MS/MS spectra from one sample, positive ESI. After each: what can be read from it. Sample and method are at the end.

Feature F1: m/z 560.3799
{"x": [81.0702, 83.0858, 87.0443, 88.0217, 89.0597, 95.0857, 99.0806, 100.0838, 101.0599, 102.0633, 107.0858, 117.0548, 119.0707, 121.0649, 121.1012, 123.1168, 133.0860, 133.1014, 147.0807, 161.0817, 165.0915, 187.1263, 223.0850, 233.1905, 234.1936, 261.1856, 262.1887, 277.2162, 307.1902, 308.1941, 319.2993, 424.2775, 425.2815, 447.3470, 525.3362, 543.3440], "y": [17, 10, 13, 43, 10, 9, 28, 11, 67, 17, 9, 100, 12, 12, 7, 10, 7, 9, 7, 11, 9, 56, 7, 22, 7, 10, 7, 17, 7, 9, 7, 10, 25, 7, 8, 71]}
Fragments: 117.0548 C5H9O3+, 101.0599 C5H9O2+. Ion C29H54NO9+, likely [M+NH4]+ of C29H50O9; structure open. It comes off at 643 s.

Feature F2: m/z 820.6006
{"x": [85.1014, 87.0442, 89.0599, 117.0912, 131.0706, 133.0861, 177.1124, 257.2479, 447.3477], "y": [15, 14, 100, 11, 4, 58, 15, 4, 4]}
Tentatively CCCCCCCCCCCCOCCOCCOCCOCCOCCOCCOCCOCCOCCOCCOCCOCCOCCOCCO or a related isomer (C40H82O15, [M+NH4]+). Class: Organooxygen compounds. It comes off at 646 s.
Chance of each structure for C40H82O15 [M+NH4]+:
  CCCCCCCCCCCCOCCOCCOCCOCCOCCOCCOCCOCCOCCOCCOCCOCCOCCOCCO 0.56
  other 0.44

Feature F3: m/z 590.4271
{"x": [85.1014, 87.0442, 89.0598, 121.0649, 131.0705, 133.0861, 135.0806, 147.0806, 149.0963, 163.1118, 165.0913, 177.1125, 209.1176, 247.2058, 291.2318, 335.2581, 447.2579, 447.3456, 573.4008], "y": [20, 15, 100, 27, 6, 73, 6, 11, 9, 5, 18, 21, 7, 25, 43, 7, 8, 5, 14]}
Fragments: 291.2318 C19H31O2+, 247.2058 C17H27O+, 121.0649 C8H9O+, 85.1014 C6H13+. Tentatively CCCCCCCCCc1ccc(OCCOCCOCCOCCOCCOCCOCCOCCO)cc1 or a related isomer (C31H56O9, [M+NH4]+). Class: Phenol ethers. It comes off at 641 s.
Chance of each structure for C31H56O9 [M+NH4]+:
  CCCCCCCCCc1ccc(OCCOCCOCCOCCOCCOCCOCCOCCO)cc1 0.30
  CCCCCCC(C)(C)c1ccc(OCCOCCOCCOCCOCCOCCOCCOCCO)cc1 0.20
  other 0.50

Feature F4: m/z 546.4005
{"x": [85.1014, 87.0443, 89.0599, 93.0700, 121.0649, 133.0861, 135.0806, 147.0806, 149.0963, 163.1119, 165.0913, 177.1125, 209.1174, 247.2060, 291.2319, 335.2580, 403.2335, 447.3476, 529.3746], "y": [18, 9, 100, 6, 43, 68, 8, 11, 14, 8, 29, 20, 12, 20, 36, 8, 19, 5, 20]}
Tentatively CCCCCCCCCc1ccc(OCCOCCOCCOCCOCCOCCOCCO)cc1 or a related isomer (C29H52O8, [M+NH4]+). It comes off at 642 s.
Chance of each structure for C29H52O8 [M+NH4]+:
  CCCCCCCCCc1ccc(OCCOCCOCCOCCOCCOCCOCCO)cc1 0.22
  CCCCCCC(C)(C)c1ccc(OCCOCCOCCOCCOCCOCCOCCO)cc1 0.18
  other 0.60

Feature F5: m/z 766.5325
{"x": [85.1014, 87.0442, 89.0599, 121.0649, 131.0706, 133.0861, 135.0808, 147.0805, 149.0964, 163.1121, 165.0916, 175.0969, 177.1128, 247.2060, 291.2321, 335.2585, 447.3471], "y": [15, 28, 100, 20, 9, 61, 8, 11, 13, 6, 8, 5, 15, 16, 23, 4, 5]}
Peaks explained: 291.2321 C19H31O2+, 133.0861 C6H13O3+, 89.0599 C4H9O2+, 87.0442 C4H7O2+. Tentatively CCCCCCCCCc1ccc(OCCOCCOCCOCCOCCOCCOCCOCCOCCOCCOCCOCCO)cc1 or a related isomer (C39H72O13, [M+NH4]+). It comes off at 638 s.
Chance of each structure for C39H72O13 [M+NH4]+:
  CCCCCCCCCc1ccc(OCCOCCOCCOCCOCCOCCOCCOCCOCCOCCOCCOCCO)cc1 0.33
  CCCCCCC(C)(C)c1ccc(OCCOCCOCCOCCOCCOCCOCCOCCOCCOCCOCCOCCO)cc1 0.04
  other 0.63

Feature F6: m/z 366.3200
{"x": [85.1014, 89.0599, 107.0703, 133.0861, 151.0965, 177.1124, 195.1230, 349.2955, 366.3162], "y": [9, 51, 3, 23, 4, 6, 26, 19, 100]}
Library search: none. No formula scored well. Fragments with one fitting formula: 151.0965 C6H15O4+, 133.0861 C6H13O3+, 107.0703 C4H11O3+, 89.0599 C4H9O2+, 85.1014 C6H13+. Commonly read as 133.0861 (polyethylene glycol unit), 89.0599 (polyethylene glycol unit), though other structures fit. It comes off at 640 s.

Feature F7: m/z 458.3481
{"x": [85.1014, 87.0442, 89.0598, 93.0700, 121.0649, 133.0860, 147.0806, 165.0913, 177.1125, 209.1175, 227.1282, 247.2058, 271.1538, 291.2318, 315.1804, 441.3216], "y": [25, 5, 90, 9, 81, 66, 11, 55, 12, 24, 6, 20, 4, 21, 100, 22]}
Fragment formulas: 315.1804 C16H27O6+, 121.0649 C8H9O+. Tentatively CCCCCCCCCc1ccc(OCCOCCOCCOCCOCCO)cc1 or a related isomer (C25H44O6, [M+NH4]+). It comes off at 642 s.
Chance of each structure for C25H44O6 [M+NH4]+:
  CCCCCCC(C)(C)c1ccc(OCCOCCOCCOCCOCCO)cc1 0.28
  CCCCCCCCCc1ccc(OCCOCCOCCOCCOCCO)cc1 0.14
  other 0.58

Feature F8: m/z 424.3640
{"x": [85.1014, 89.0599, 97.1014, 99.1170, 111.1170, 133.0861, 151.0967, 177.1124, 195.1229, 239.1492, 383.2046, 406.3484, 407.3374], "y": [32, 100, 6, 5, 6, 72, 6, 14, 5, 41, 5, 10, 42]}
Main product ions: 407.3374 C22H47O6+, 239.1492 C10H23O6+, 111.1170 C8H15+, 85.1014 C6H13+. Likely Laureth-5, CCCCCCCCCCCCOCCOCCOCCOCCOCCO or a close isomer (C22H46O6, [M+NH4]+). It comes off at 639 s.
Chance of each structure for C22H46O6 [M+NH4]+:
  Laureth-5, CCCCCCCCCCCCOCCOCCOCCOCCOCCO 0.82
  other 0.18

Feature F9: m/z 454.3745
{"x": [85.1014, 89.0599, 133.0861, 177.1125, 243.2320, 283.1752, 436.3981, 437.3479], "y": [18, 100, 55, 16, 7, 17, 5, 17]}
Fragment formulas: 133.0861 C6H13O3+, 89.0599 C4H9O2+, 85.1014 C6H13+. Tentatively CCCCCCCCCCCOCCOCCOCCOCCOCCOCCO or a related isomer (C23H48O7, [M+NH4]+). It comes off at 638 s.
Chance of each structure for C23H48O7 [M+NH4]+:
  CCCCCCCCCCCOCCOCCOCCOCCOCCOCCO 0.66
  other 0.34

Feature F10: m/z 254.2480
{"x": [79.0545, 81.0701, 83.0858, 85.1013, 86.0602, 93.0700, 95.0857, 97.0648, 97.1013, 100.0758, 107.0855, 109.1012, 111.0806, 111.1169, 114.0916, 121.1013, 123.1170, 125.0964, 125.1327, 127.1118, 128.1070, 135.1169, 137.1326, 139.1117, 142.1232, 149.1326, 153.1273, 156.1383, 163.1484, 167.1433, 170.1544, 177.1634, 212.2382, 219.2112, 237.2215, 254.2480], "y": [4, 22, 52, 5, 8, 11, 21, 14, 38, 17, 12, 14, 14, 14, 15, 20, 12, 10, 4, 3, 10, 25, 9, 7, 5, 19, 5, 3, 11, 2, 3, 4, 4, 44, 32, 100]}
Fragments: 237.2215 C16H29O+, 219.2112 C16H27+, 135.1169 C10H15+, 97.1013 C7H13+, 83.0858 C6H11+, 81.0701 C6H9+. Ion C16H32NO+, likely [M+H]+ of C16H31NO; structure open. Class: Fatty Acyls. It comes off at 648 s.

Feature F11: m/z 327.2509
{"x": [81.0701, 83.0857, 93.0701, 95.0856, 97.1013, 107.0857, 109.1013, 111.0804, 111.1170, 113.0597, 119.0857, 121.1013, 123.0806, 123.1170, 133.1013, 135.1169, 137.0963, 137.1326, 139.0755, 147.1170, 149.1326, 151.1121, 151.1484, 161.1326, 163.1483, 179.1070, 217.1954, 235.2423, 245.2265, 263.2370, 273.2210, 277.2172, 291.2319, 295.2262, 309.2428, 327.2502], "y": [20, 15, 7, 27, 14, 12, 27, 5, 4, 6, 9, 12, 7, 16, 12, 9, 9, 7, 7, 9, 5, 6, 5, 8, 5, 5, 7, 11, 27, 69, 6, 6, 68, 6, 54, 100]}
Composition C17H36NaO4+; not identified further. Another ion of the same compound would help confirm this. It comes off at 640 s.

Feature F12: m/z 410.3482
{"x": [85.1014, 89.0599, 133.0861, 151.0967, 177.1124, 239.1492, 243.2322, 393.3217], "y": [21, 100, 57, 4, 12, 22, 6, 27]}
Tentatively 2-[2-[2-[2-(2-undecoxyethoxy)ethoxy]ethoxy]ethoxy]ethanol, CCCCCCCCCCCOCCOCCOCCOCCOCCO or a related isomer (C21H44O6, [M+NH4]+). Class: Organooxygen compounds. It comes off at 638 s.
Chance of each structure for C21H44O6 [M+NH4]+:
  2-[2-[2-[2-(2-undecoxyethoxy)ethoxy]ethoxy]ethoxy]ethanol, CCCCCCCCCCCOCCOCCOCCOCCOCCO 0.66
  CC(C)CCCCCCCCOCCOCCOCCOCCOCCO 0.05
  other 0.29

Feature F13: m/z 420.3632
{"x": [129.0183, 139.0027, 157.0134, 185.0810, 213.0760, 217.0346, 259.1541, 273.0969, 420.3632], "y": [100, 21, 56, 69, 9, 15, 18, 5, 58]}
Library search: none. No formula scored well. Fragments with one fitting formula: 157.0134 C6H5O5+, 129.0183 C5H5O4+. It comes off at 646 s.

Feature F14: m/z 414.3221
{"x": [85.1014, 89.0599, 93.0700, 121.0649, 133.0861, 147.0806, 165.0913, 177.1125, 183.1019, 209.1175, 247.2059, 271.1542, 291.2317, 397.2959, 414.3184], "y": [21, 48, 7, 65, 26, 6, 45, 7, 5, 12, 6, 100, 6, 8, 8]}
Ion C23H44NO5+, likely [M+NH4]+ of C23H40O5; structure open. It comes off at 643 s.
Chance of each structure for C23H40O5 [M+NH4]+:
  CCCCCCC(C)(C)c1ccc(OCCOCCOCCOCCO)cc1 0.30
  other 0.70

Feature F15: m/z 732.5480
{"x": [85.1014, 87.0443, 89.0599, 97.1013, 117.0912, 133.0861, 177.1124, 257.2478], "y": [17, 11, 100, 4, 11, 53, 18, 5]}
Fragment formulas: 177.1124 C8H17O4+, 133.0861 C6H13O3+, 89.0599 C4H9O2+, 85.1014 C6H13+. Tentatively CCCCCCCCCCCCOCCOCCOCCOCCOCCOCCOCCOCCOCCOCCOCCOCCO or a related isomer (C36H74O13, [M+NH4]+). Class: Organooxygen compounds. It comes off at 647 s.
Chance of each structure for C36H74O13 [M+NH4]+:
  CCCCCCCCCCCCOCCOCCOCCOCCOCCOCCOCCOCCOCCOCCOCCOCCO 0.55
  other 0.45

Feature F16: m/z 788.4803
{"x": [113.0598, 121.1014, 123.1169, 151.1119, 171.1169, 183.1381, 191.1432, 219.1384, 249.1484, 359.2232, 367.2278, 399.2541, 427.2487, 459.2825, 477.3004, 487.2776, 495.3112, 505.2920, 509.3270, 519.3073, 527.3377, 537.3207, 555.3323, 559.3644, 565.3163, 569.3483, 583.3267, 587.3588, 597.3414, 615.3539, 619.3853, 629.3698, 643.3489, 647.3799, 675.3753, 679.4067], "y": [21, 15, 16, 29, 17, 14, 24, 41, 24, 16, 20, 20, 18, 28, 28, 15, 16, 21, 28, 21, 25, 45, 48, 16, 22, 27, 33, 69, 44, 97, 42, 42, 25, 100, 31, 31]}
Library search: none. No formula scored well. Fragments with one fitting formula: 171.1169 C13H15+, 151.1119 C10H15O+, 123.1169 C9H15+, 121.1014 C9H13+, 113.0598 C6H9O2+. It comes off at 638 s.

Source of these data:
Source given for the study: environmental samples
Acquired on: Q Exactive
This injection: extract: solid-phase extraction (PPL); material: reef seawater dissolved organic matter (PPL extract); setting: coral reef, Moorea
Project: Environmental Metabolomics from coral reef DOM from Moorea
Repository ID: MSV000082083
